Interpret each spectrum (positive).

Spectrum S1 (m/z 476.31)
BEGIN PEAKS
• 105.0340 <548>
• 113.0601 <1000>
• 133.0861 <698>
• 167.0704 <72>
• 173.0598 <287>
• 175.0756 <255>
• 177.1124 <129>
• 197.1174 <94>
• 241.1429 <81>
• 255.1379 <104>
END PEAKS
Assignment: Low-mass fragments fit 113.0601 C6H9O2+. RT = 17.5 min

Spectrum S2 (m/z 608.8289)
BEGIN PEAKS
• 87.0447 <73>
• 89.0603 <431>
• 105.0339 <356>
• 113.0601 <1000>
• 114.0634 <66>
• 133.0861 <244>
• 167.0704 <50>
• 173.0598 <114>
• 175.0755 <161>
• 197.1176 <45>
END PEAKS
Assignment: Low-mass fragments fit 113.0601 C6H9O2+, 89.0603 C4H9O2+, 87.0447 C4H7O2+. Possible markers: 89.0603 (polyethylene glycol unit). RT = 17.9 min

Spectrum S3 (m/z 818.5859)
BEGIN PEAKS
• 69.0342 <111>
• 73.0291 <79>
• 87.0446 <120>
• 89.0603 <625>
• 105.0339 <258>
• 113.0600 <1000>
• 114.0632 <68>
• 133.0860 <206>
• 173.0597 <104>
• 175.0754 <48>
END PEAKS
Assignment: Low-mass fragments fit 113.0600 C6H9O2+, 89.0603 C4H9O2+, 87.0446 C4H7O2+, 73.0291 C3H5O2+, 69.0342 C4H5O+. Possible markers: 89.0603 (polyethylene glycol unit). RT = 17.7 min

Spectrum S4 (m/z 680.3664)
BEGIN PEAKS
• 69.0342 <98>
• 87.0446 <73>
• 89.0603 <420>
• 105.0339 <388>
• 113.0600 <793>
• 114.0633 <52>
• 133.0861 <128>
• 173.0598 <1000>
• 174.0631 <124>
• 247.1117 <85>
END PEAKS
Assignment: Low-mass fragments fit 113.0600 C6H9O2+, 89.0603 C4H9O2+, 87.0446 C4H7O2+, 69.0342 C4H5O+. Possible markers: 89.0603 (polyethylene glycol unit). RT = 18.0 min

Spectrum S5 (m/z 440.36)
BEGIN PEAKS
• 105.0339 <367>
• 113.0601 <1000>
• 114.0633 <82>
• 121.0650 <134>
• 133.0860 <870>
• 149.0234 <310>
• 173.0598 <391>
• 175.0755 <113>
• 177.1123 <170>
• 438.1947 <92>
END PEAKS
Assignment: Low-mass fragments fit 121.0650 C8H9O+, 113.0601 C6H9O2+. RT = 17.7 min

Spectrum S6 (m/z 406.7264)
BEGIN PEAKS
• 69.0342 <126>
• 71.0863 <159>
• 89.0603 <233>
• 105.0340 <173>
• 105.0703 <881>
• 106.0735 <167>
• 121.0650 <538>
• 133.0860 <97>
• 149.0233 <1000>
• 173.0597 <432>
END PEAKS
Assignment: Low-mass fragments fit 121.0650 C8H9O+, 105.0703 C8H9+, 89.0603 C4H9O2+, 71.0863 C5H11+, 69.0342 C4H5O+. Possible markers: 89.0603 (polyethylene glycol unit). RT = 17.7 min

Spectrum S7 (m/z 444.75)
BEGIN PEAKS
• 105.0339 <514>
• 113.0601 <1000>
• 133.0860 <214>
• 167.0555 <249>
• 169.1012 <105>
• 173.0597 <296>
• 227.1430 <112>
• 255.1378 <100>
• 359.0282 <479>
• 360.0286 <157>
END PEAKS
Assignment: Low-mass fragments fit 113.0601 C6H9O2+. RT = 17.8 min

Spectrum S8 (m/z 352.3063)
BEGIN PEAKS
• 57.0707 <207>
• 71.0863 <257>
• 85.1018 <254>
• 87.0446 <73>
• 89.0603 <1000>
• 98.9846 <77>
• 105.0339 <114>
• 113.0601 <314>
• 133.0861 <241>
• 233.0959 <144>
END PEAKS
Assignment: Low-mass fragments fit 113.0601 C6H9O2+, 89.0603 C4H9O2+, 87.0446 C4H7O2+, 85.1018 C6H13+, 71.0863 C5H11+, 57.0707 C4H9+. Possible markers: 89.0603 (polyethylene glycol unit). RT = 17.7 min

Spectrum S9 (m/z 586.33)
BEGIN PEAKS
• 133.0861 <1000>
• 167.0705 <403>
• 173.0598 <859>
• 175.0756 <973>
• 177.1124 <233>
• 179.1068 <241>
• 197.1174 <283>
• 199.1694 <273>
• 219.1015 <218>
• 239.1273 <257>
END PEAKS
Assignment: No annotation. RT = 17.4 min

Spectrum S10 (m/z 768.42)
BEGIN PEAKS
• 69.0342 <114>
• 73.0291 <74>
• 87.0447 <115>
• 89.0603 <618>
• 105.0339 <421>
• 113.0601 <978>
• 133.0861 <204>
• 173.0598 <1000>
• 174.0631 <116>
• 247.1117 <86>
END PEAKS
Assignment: Low-mass fragments fit 113.0601 C6H9O2+, 89.0603 C4H9O2+, 87.0447 C4H7O2+, 73.0291 C3H5O2+, 69.0342 C4H5O+. Possible markers: 89.0603 (polyethylene glycol unit). RT = 17.8 min

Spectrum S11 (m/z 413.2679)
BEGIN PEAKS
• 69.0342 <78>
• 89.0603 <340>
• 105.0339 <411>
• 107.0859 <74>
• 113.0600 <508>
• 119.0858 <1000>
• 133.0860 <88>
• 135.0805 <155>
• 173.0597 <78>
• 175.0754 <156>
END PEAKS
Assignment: Low-mass fragments fit 119.0858 C9H11+, 113.0600 C6H9O2+, 107.0859 C8H11+, 89.0603 C4H9O2+, 69.0342 C4H5O+. Possible markers: 89.0603 (polyethylene glycol unit). RT = 17.6 min

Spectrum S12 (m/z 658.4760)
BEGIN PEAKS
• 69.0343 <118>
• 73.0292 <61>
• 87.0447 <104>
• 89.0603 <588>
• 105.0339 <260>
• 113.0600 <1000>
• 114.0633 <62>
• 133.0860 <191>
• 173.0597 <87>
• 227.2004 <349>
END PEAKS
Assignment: Low-mass fragments fit 113.0600 C6H9O2+, 89.0603 C4H9O2+, 87.0447 C4H7O2+, 73.0292 C3H5O2+, 69.0343 C4H5O+. Possible markers: 89.0603 (polyethylene glycol unit). RT = 17.8 min

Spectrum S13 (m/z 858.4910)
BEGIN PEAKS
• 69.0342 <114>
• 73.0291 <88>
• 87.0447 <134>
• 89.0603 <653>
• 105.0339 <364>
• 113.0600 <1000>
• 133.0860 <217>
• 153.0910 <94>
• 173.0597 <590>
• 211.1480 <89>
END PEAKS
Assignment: Low-mass fragments fit 113.0600 C6H9O2+, 89.0603 C4H9O2+, 87.0447 C4H7O2+, 73.0291 C3H5O2+, 69.0342 C4H5O+. Possible markers: 89.0603 (polyethylene glycol unit). RT = 17.7 min

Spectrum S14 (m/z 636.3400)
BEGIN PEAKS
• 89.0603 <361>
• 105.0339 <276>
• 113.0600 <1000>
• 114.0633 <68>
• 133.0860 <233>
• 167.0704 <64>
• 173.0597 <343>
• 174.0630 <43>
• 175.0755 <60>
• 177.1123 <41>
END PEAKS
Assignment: Low-mass fragments fit 113.0600 C6H9O2+, 89.0603 C4H9O2+. Possible markers: 89.0603 (polyethylene glycol unit). RT = 17.7 min

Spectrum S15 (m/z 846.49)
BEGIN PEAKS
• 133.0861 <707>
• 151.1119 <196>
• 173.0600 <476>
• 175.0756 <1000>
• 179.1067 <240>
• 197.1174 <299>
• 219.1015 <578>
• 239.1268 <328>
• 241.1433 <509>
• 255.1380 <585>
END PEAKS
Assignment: Not annotated. RT = 17.6 min

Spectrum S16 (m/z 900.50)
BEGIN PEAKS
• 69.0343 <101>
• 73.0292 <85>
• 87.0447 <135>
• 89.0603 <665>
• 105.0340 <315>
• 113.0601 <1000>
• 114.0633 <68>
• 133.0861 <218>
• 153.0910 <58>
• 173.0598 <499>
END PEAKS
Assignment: Low-mass fragments fit 113.0601 C6H9O2+, 89.0603 C4H9O2+, 87.0447 C4H7O2+, 73.0292 C3H5O2+, 69.0343 C4H5O+. Possible markers: 89.0603 (polyethylene glycol unit). RT = 17.6 min

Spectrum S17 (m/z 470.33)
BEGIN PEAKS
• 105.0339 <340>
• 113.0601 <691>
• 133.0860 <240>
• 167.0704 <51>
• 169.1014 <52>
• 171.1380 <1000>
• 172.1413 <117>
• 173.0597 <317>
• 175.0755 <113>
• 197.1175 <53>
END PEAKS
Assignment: Low-mass fragments fit 169.1014 C13H13+, 113.0601 C6H9O2+. RT = 17.6 min

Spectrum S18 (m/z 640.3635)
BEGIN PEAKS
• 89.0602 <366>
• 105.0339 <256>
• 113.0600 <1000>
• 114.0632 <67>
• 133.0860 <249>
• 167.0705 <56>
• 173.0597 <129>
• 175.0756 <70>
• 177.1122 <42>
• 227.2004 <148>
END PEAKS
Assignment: Low-mass fragments fit 113.0600 C6H9O2+, 89.0602 C4H9O2+. Possible markers: 89.0602 (polyethylene glycol unit). RT = 17.6 min

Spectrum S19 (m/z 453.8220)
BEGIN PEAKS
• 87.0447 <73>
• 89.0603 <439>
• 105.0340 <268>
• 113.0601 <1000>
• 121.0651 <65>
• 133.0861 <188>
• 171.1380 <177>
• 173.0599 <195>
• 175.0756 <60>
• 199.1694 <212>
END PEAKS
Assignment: Low-mass fragments fit 121.0651 C8H9O+, 113.0601 C6H9O2+, 89.0603 C4H9O2+, 87.0447 C4H7O2+. Possible markers: 89.0603 (polyethylene glycol unit). RT = 17.9 min

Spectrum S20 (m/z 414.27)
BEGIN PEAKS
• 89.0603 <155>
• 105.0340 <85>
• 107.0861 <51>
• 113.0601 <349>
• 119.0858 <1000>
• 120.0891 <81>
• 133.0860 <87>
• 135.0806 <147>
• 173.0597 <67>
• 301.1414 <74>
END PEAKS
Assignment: Low-mass fragments fit 119.0858 C9H11+, 113.0601 C6H9O2+, 107.0861 C8H11+, 89.0603 C4H9O2+. Possible markers: 89.0603 (polyethylene glycol unit). RT = 18.0 min

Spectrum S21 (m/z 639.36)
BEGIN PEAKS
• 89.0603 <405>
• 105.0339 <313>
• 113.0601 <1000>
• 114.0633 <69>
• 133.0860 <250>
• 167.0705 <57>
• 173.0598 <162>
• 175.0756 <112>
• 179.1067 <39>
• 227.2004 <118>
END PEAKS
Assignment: Low-mass fragments fit 113.0601 C6H9O2+, 89.0603 C4H9O2+. Possible markers: 89.0603 (polyethylene glycol unit). RT = 17.8 min

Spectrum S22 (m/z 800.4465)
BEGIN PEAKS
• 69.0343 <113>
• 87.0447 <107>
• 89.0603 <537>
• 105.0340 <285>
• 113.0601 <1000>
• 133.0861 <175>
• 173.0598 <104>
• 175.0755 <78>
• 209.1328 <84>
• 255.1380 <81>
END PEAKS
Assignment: Low-mass fragments fit 113.0601 C6H9O2+, 89.0603 C4H9O2+, 87.0447 C4H7O2+, 69.0343 C4H5O+. Possible markers: 89.0603 (polyethylene glycol unit). RT = 17.4 min

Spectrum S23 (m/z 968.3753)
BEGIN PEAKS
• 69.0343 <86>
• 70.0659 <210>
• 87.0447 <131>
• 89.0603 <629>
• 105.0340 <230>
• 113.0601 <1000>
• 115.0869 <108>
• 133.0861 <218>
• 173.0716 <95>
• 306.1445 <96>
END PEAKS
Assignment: Low-mass fragments fit 115.0869 C5H11N2O+, 113.0601 C6H9O2+, 89.0603 C4H9O2+, 87.0447 C4H7O2+, 70.0659 C4H8N+, 69.0343 C4H5O+. Possible markers: 89.0603 (polyethylene glycol unit), 70.0659 (proline immonium). RT = 17.9 min

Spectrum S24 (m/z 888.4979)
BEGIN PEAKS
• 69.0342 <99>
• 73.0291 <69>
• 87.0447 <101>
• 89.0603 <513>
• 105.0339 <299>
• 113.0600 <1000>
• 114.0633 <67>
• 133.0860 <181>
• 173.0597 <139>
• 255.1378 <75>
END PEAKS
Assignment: Low-mass fragments fit 113.0600 C6H9O2+, 89.0603 C4H9O2+, 87.0447 C4H7O2+, 73.0291 C3H5O2+, 69.0342 C4H5O+. Possible markers: 89.0603 (polyethylene glycol unit). RT = 17.8 min

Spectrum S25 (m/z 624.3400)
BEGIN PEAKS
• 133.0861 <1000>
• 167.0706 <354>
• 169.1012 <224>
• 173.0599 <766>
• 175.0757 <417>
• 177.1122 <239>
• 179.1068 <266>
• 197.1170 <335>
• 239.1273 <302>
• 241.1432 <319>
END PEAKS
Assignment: No confident match or formula. RT = 17.5 min

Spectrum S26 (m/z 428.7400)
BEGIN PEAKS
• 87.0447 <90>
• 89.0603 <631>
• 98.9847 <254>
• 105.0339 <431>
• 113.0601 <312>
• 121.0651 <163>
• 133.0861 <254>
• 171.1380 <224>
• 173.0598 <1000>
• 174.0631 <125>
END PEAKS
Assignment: Low-mass fragments fit 121.0651 C8H9O+, 113.0601 C6H9O2+, 89.0603 C4H9O2+, 87.0447 C4H7O2+. Possible markers: 89.0603 (polyethylene glycol unit). RT = 17.6 min

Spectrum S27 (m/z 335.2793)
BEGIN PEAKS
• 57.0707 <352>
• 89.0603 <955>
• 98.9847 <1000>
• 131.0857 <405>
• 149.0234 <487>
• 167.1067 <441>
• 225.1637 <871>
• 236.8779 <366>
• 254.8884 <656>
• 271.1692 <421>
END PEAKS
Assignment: Low-mass fragments fit 131.0857 C10H11+, 89.0603 C4H9O2+, 57.0707 C4H9+. Possible markers: 89.0603 (polyethylene glycol unit). RT = 17.9 min

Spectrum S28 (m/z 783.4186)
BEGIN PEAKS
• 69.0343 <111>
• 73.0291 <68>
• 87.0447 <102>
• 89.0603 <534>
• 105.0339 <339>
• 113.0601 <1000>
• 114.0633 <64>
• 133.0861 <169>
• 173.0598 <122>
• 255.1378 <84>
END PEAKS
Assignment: Low-mass fragments fit 113.0601 C6H9O2+, 89.0603 C4H9O2+, 87.0447 C4H7O2+, 73.0291 C3H5O2+, 69.0343 C4H5O+. Possible markers: 89.0603 (polyethylene glycol unit). RT = 18.0 min

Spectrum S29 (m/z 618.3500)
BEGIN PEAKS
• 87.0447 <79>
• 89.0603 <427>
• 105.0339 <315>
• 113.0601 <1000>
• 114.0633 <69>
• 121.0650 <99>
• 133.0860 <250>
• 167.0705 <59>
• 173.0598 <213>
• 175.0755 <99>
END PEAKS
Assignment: Low-mass fragments fit 121.0650 C8H9O+, 113.0601 C6H9O2+, 89.0603 C4H9O2+, 87.0447 C4H7O2+. Possible markers: 89.0603 (polyethylene glycol unit). RT = 17.8 min

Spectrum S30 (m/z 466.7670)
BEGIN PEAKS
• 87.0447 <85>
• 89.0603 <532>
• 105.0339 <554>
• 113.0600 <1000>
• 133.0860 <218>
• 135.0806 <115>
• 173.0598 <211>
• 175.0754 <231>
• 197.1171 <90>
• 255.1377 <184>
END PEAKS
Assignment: Low-mass fragments fit 113.0600 C6H9O2+, 89.0603 C4H9O2+, 87.0447 C4H7O2+. Possible markers: 89.0603 (polyethylene glycol unit). RT = 17.5 min

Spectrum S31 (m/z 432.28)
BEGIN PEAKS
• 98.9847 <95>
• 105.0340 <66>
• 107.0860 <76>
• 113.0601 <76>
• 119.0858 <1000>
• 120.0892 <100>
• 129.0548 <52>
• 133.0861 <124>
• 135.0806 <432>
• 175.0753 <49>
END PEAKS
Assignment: Low-mass fragments fit 119.0858 C9H11+, 113.0601 C6H9O2+, 107.0860 C8H11+. RT = 17.6 min

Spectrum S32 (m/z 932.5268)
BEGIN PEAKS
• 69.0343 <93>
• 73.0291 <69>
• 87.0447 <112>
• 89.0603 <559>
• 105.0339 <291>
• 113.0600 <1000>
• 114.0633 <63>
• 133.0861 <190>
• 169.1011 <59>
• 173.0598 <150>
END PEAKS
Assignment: Low-mass fragments fit 113.0600 C6H9O2+, 89.0603 C4H9O2+, 87.0447 C4H7O2+, 73.0291 C3H5O2+, 69.0343 C4H5O+. Possible markers: 89.0603 (polyethylene glycol unit). RT = 17.7 min

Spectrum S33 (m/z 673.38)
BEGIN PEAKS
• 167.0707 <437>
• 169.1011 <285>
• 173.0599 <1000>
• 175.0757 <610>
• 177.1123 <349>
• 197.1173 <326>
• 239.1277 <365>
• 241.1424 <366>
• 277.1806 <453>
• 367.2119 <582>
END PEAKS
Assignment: No confident match or formula. RT = 17.9 min

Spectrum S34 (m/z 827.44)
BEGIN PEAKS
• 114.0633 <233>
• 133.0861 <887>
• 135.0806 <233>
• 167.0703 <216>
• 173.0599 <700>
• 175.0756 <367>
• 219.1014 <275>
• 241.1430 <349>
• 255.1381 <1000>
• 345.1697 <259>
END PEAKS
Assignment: No annotation. RT = 17.7 min

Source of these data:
Source: Theonella swinhoei
MS platform: Q Exactive
Preparation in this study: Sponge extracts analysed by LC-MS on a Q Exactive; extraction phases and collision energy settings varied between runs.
Data set: Theonella swinhoei (white chemotype)
MassIVE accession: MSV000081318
